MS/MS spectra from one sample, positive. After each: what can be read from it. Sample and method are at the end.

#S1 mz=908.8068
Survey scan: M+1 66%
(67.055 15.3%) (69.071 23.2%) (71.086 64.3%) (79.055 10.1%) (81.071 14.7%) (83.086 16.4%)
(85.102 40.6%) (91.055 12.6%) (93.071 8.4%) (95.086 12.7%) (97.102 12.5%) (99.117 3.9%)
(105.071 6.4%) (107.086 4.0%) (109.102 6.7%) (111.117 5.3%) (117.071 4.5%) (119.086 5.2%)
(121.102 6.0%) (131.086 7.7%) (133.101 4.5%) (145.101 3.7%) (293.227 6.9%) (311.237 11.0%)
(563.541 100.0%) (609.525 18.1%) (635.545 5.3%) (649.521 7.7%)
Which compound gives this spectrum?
Composition C59H106NO5+; not identified further. Likely class: Glycerolipids. (p = 0.92). Eluted at 10.9 min. Collision energy 40.
Peak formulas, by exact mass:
- 635.545 C43H71O3+
- 133.101 C10H13+
- 131.086 C10H11+
- 121.102 C9H13+
- 119.086 C9H11+
- 117.071 C9H9+
- 111.117 C8H15+
- 109.102 C8H13+
- 105.071 C8H9+
- 97.102 C7H13+
- 95.086 C7H11+
- 93.071 C7H9+
- 91.055 C7H7+
- 85.102 C6H13+
- 83.086 C6H11+
- 81.071 C6H9+
- 79.055 C6H7+
- 71.086 C5H11+
- 69.071 C5H9+
- 67.055 C5H7+

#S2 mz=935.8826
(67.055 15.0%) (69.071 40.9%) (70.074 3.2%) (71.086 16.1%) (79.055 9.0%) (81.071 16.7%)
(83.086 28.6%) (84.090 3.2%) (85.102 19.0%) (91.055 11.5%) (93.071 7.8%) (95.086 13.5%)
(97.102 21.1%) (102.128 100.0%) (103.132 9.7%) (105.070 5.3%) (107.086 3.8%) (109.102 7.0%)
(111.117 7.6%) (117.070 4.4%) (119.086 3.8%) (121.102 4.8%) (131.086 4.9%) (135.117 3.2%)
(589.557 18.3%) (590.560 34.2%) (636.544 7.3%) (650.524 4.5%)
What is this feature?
Low-mass fragments fit 111.117 C8H15+, 109.102 C8H13+, 105.070 C8H9+, 102.128 C6H16N+, 97.102 C7H13+, 95.086 C7H11+, 93.071 C7H9+, 91.055 C7H7+, 85.102 C6H13+, 83.086 C6H11+, 81.071 C6H9+, 79.055 C6H7+, 71.086 C5H11+, 69.071 C5H9+, 67.055 C5H7+. The spectrum may be mixed. Eluted at 10.9 min. Collision energy 40.

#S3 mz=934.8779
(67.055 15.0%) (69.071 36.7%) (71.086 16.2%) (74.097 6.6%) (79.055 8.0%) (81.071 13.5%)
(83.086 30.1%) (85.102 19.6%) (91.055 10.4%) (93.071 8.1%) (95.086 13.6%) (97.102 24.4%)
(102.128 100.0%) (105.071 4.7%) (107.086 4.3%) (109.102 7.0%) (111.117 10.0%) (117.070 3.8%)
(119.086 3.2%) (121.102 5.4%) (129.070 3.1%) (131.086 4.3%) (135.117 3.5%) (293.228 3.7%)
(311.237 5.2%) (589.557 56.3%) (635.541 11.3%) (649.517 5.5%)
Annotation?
Low-mass fragments fit 121.102 C9H13+, 111.117 C8H15+, 109.102 C8H13+, 102.128 C6H16N+, 97.102 C7H13+, 95.086 C7H11+, 93.071 C7H9+, 91.055 C7H7+, 85.102 C6H13+, 83.086 C6H11+, 81.071 C6H9+, 79.055 C6H7+, 74.097 C4H12N+, 71.086 C5H11+, 69.071 C5H9+, 67.055 C5H7+. The spectrum may be mixed. Eluted at 10.9 min. Collision energy 40.

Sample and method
Organism: Homo sapiens; Rickettsia parkeri
Mass spectrometer: Thermo Q Exactive HF hybrid Orbitrap
Run details: strain: A549; material: A549 cells; time: 4 days; treatment: Rickettsia parkeri infection
Dataset: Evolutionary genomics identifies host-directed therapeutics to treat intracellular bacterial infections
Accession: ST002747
